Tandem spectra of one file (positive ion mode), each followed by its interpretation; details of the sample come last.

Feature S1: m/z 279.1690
86.095 (95.1)[C5H12N+] 113.093 (6.1)
120.078 (60.8) 121.083 (8.9)
122.025 (4.9) 158.057 (7.6)
162.057 (5.9) 166.086 (8.7)[C9H12NO2+]
167.083 (8.6)[C13H11+] 190.973 (5.1)
208.054 (6.3) 219.060 (4.9)
227.050 (6.1) 233.162 (14.1)[C14H21N2O+]
244.053 (5.7) 258.797 (6.5)
260.187 (5.3) 279.170 (100.0)[C15H23N2O3+ precursor]
-> Tentatively H-Ile-Phe, CCC(C)C(N)C(=O)NC(Cc1ccccc1)C(=O)O or a related isomer (C15H22N2O3, [M+H]+). This scan alone may not settle the call. Confidence 0.69. Eluted at 249 s.
Ranked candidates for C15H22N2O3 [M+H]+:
  H-Ile-Phe, CCC(C)C(N)C(=O)NC(Cc1ccccc1)C(=O)O: 26%
  H-Leu-Phe-OH, CC(C)CC(N)C(=O)NC(Cc1ccccc1)C(=O)O: 16%
  other: 58%

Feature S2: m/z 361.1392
86.098 (9.6) 178.085 (6.9)[C10H12NO2+]
199.085 (10.5)[C12H11N2O+] 199.122 (11.0)[C13H15N2+]
200.094 (15.0) 201.121 (21.5)
227.117 (13.8)[C14H15N2O+] 229.120 (14.1)[C15H17O2+]
230.119 (8.7) 241.094 (6.8)[C14H13N2O2+]
255.112 (16.7)[C15H15N2O2+] 273.120 (46.9)[C15H17N2O3+]
274.123 (10.2) 283.103 (13.5)
301.118 (37.8)[C16H17N2O4+] 333.145 (12.3)[C17H21N2O5+]
344.130 (6.5) 361.138 (100.0)[C18H21N2O6+ precursor]
-> Ion formula probably C18H21N2O6+. Confidence 0.59. Eluted at 256 s.

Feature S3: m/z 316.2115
81.068 (8.2) 85.027 (2.0)[C4H5O2+]
86.100 (3.4) 99.079 (30.3)[C6H11O+]
100.084 (2.0) 120.080 (10.6)[C8H10N+]
121.084 (9.4) 144.081 (1.9)[C10H10N+]
144.103 (2.0) 172.037 (2.9)
173.071 (1.9) 203.108 (1.9)
257.142 (3.7) 298.141 (1.9)
311.806 (1.9) 314.136 (3.9)
314.164 (2.5) 316.212 (100.0)[C16H30NO5+ precursor]
-> Ion formula probably C16H30NO5+. Confidence 0.61. Eluted at 256 s.

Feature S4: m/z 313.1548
99.076 (4.4) 103.055 (4.1)
120.080 (100.0)[C8H10N+] 121.082 (11.2)
166.087 (11.5)[C9H12NO2+] 313.154 (40.2)[C18H21N2O3+ precursor]
-> Tentatively Phe-Phe, NC(Cc1ccccc1)C(=O)NC(Cc1ccccc1)C(=O)O or a related isomer (C18H20N2O3, [M+H]+). This scan alone may not settle the call. Confidence 0.54. Eluted at 256 s.
Ranked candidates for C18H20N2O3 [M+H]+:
  Phe-Phe, NC(Cc1ccccc1)C(=O)NC(Cc1ccccc1)C(=O)O: 54%
  Cc1ccc(NC(=O)NC(Cc2ccccc2)C(=O)O)cc1C: 3%
  other: 43%

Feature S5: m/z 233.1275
86.992 (5.6) 102.053 (5.8)[C4H8NO2+]
130.061 (19.1) 132.079 (19.9)[C9H10N+]
143.072 (20.8) 144.079 (5.9)[C10H10N+]
159.092 (25.0) 160.091 (7.2)
172.113 (6.2) 174.097 (17.4)
187.996 (7.9) 192.046 (6.1)
209.074 (5.4) 214.105 (8.2)
216.029 (10.3) 216.101 (100.0)[C13H14NO2+]
217.105 (18.0) 233.128 (43.8)[C13H17N2O2+ precursor]
-> Ion formula probably C13H17N2O2+. The call may need more than this one scan. Confidence 0.53. Eluted at 261 s.
Ranked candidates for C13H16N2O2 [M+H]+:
  Tryptophan ethyl ester, CCOC(=O)C(N)Cc1c[nH]c2ccccc12: 38%
  other: 62%

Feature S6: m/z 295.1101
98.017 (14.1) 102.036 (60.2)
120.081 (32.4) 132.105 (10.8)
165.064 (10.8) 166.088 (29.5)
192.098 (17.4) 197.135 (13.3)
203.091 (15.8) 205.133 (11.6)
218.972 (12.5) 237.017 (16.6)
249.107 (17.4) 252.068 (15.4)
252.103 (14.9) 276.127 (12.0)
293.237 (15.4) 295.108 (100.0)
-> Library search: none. Ranked ion formulas (unconfirmed): C14H19N2O3S+ (score 0.36, explains 50%). Losses from the precursor: HNCO to 252.103. Fragments with one fitting formula: 120.081 C8H10N+. Eluted at 270 s.

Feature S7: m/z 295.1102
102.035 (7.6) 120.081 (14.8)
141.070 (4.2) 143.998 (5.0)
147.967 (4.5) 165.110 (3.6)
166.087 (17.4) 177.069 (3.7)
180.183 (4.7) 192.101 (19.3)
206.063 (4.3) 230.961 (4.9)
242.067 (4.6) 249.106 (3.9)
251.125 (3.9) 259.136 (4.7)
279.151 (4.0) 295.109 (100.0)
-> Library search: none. Ranked ion formulas (unconfirmed): C14H19N2O3S+ (score 0.56, explains 57%). Top candidate: [M+H]+ of C14H18N2O3S. Under C14H19N2O3S+: assigned ions: 249.106 C13H17N2OS+, 206.063 C11H12NOS+, 192.101 C11H14NO2+, 177.069 C6H13N2O2S+, 166.087 C9H12NO2+, 141.070 C11H9+, 120.081 C8H10N+, 102.035 C7H4N+. Eluted at 272 s.

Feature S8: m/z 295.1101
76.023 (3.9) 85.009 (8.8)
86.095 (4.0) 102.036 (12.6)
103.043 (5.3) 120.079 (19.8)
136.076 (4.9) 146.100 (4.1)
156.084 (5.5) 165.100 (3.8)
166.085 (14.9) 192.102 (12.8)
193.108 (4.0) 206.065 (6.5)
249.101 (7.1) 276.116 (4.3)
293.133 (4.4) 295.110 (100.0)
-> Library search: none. Ranked ion formulas (unconfirmed): C14H19N2O3S+ (score 0.64, explains 66%). Top candidate: [M+H]+ of C14H18N2O3S. Under C14H19N2O3S+: fragments: 192.102 C11H14NO2+, 166.085 C9H12NO2+, 165.100 C9H13N2O+, 156.084 C8H14NS+, 136.076 C8H10NO+, 120.079 C8H10N+, 102.036 C4H8NS+, 86.095 C5H12N+, 85.009 C4H5S+. Eluted at 272 s.

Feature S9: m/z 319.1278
183.087 (5.3) 184.073 (5.4)
197.072 (4.6) 213.101 (15.8)[C13H13N2O+]
225.070 (5.8) 226.074 (17.5)
227.083 (6.9) 240.088 (9.5)
241.095 (49.2)[C14H13N2O2+] 242.102 (15.8)[C11H16NO5+]
255.111 (11.3)[C15H15N2O2+] 256.096 (22.6)[C15H14NO3+]
257.104 (7.7) 283.107 (61.0)[C16H15N2O3+]
284.092 (9.6)[C16H14NO4+] 301.118 (100.0)[C16H17N2O4+]
302.106 (45.5) 303.107 (12.5)
-> Likely formula C16H18N2O5 ([M+H]+, ion C16H19N2O5+). Confidence 0.83. Eluted at 273 s.

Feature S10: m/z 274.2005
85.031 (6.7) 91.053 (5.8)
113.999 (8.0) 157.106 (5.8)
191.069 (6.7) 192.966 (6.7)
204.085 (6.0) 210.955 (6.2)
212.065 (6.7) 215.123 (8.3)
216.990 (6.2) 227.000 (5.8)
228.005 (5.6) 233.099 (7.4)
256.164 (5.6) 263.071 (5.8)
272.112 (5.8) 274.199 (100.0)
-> Ion formula probably C14H28NO4+. This scan alone may not settle the call. Eluted at 275 s.

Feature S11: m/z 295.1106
85.008 (3.8) 102.035 (20.1)
120.080 (22.5)[C8H10N+] 121.081 (4.6)
140.001 (3.5) 161.122 (2.8)
165.066 (3.5)[C8H9N2O2+] 166.085 (24.8)[C9H12NO2+]
167.089 (3.3) 192.099 (5.3)[C11H14NO2+]
206.061 (7.2)[C11H12NOS+] 231.017 (2.9)
249.037 (2.8) 249.104 (6.4)[C13H17N2OS+]
255.043 (3.8) 286.797 (4.4)
293.216 (3.2) 295.111 (100.0)[C14H19N2O3S+ precursor]
-> Ion formula probably C14H19N2O3S+. Likely class: Carboxylic acids and derivatives. Confidence 0.58. Eluted at 275 s.
Ranked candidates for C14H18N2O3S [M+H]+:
  CC1NC(C(=O)NC(Cc2ccccc2)C(=O)O)CS1: 15%
  other: 85%

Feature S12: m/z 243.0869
81.034 (1.9)[C5H5O+] 145.072 (3.1)
156.857 (1.5) 160.029 (1.5)
170.066 (1.3) 172.087 (17.3)[C10H10N3+]
172.974 (1.4) 174.039 (1.8)
176.022 (1.2) 180.981 (1.4)
190.101 (1.3) 198.066 (14.0)[C11H8N3O+]
199.067 (1.5) 200.062 (1.5)
200.083 (2.7) 216.074 (8.7)[C11H10N3O2+]
230.062 (1.8) 243.086 (100.0)[C12H11N4O2+ precursor]
-> [M+H]+ of C12H10N4O2, probably lumichrome, Cc1cc2nc3[nH]c(=O)[nH]c(=O)c3nc2cc1C. Likely class: Pteridines and derivatives. Confidence 0.88. Eluted at 279 s.
Ranked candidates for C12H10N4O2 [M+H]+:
  lumichrome, Cc1cc2nc3[nH]c(=O)[nH]c(=O)c3nc2cc1C: 88%
  other: 12%

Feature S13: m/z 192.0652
93.067 (7.6) 94.064 (33.0)[C6H8N+]
125.079 (6.1) 132.047 (10.7)
133.044 (6.3) 136.074 (5.6)[C8H10NO+]
146.060 (100.0)[C9H8NO+] 147.059 (7.4)
147.077 (5.8) 150.054 (50.0)[C8H8NO2+]
150.929 (6.3) 155.043 (10.2)
159.077 (5.1) 164.069 (12.4)[C9H10NO2+]
167.013 (6.3) 174.053 (54.3)[C10H8NO2+]
180.045 (12.2) 192.065 (80.2)[C10H10NO3+ precursor]
-> Likely formula C10H9NO3 ([M+H]+, ion C10H10NO3+). Confidence 0.84. Eluted at 281 s.

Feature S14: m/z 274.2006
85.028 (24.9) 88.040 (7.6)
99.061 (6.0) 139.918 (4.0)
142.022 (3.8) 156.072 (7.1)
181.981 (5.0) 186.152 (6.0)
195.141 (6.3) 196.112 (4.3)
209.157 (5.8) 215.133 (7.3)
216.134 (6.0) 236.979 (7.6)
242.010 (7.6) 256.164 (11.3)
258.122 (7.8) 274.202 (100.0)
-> Ion formula probably C14H28NO4+. This scan alone may not settle the call. Eluted at 282 s.

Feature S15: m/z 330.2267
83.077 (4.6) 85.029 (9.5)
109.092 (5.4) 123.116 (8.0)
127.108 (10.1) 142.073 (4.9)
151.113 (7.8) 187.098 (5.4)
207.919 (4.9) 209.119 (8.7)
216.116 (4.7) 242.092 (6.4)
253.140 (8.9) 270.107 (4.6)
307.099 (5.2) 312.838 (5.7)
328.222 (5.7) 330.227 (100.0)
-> The ion is C17H32NO5+. This scan alone may not settle the call. Eluted at 287 s.

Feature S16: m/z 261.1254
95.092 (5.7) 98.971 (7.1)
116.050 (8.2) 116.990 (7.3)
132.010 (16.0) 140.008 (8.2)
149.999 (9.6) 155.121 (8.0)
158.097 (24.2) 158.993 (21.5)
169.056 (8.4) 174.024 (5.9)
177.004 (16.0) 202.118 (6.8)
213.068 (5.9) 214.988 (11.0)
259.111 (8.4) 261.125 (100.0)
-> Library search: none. No formula scored well. Eluted at 287 s.

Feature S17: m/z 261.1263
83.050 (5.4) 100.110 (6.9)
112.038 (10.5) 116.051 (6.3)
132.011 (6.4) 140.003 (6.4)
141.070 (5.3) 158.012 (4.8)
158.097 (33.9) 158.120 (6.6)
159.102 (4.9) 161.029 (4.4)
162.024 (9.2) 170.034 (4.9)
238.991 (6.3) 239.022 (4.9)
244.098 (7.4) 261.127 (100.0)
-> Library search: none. No formula scored well. Losses from the precursor: NH3 to 244.098. Fragments with one fitting formula: 141.070 C11H9+, 83.050 C5H7O+. Eluted at 289 s.

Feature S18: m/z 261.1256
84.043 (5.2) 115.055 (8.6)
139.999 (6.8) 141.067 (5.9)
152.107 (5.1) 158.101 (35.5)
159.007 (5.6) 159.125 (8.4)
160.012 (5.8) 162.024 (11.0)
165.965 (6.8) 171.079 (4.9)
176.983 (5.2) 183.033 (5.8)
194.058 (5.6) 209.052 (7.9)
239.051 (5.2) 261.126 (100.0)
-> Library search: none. No formula scored well. Fragments with one fitting formula: 152.107 C9H14NO+. Eluted at 290 s.

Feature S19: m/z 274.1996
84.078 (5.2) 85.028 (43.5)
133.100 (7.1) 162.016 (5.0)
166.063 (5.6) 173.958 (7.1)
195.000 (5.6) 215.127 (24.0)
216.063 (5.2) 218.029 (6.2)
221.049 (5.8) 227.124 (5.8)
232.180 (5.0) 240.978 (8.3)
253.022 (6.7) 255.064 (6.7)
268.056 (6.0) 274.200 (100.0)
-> Ion formula probably C14H28NO4+. Eluted at 291 s.

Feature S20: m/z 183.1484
74.929 (4.3) 85.066 (11.8)
118.996 (5.1) 124.986 (5.5)
137.058 (5.1) 141.957 (14.4)
143.991 (5.1) 145.013 (5.5)
153.961 (4.5) 155.042 (5.5)
156.136 (100.0)[C9H18NO+] 160.057 (5.5)
183.147 (70.8)[C10H19N2O+ precursor]
-> Likely formula C10H18N2O ([M+H]+, ion C10H19N2O+). This scan alone may not settle the call. Confidence 0.91. Eluted at 293 s.

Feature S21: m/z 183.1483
97.968 (6.1) 113.960 (6.7)
118.942 (7.0) 123.119 (8.3)
130.941 (7.5) 141.940 (9.4)
141.958 (19.3) 151.061 (7.5)
152.071 (8.0) 156.138 (100.0)[C9H18NO+]
157.135 (5.9) 159.936 (4.8)
159.964 (15.8) 161.024 (10.7)
165.002 (5.6) 166.955 (5.6)
167.983 (5.9) 183.149 (80.2)[C10H19N2O+ precursor]
-> Likely formula C10H18N2O ([M+H]+, ion C10H19N2O+). This scan alone may not settle the call. Confidence 0.92. Eluted at 295 s.

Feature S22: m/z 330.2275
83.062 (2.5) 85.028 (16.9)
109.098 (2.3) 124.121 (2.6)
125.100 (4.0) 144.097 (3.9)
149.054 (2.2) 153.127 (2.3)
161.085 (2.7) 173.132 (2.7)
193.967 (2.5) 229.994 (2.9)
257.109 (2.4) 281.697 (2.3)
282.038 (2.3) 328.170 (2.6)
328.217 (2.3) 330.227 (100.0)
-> The ion is C17H32NO5+. This scan alone may not settle the call. Eluted at 295 s.

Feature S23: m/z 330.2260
85.027 (2.0)[C4H5O2+] 109.099 (8.8)[C8H13+]
110.105 (1.5) 122.024 (0.6)[C6H4NO2+]
127.110 (11.7)[C8H15O+] 128.114 (2.4)
144.101 (0.9)[C7H14NO2+] 145.051 (1.3)
146.027 (0.6) 271.152 (2.8)[C14H23O5+]
328.210 (0.6) 330.226 (100.0)[C17H32NO5+ precursor]
-> Likely formula C17H31NO5 ([M+H]+, ion C17H32NO5+). Confidence 0.85. Eluted at 297 s.

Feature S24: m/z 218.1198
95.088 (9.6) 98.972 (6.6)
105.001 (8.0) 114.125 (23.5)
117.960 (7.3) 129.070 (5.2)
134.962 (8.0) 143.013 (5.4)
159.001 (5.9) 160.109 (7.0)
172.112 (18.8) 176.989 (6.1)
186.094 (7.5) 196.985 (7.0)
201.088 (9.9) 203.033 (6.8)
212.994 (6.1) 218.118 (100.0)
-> Ion formula probably C10H20NO2S+. This scan alone may not settle the call. Eluted at 297 s.

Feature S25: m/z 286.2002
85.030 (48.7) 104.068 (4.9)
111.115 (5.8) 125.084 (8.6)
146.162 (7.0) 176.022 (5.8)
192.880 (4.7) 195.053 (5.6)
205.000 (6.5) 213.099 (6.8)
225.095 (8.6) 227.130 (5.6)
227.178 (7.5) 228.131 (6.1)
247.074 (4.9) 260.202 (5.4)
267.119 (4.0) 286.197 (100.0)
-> Ion formula probably C15H28NO4+. Eluted at 298 s.

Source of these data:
Organism: Mus musculus
Acquired on: Bruker impact HD (Q-TOF)
Study design: Maternal and fetal metabolites of pregnant mice at embryonic day 16.5 were profiled by LC-MS.
Time: embryonic day 16.5
Study: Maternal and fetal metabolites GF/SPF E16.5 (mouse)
Keywords: Fetomaternal, Germ-Free, Pregnancy, Microbiome
Accession: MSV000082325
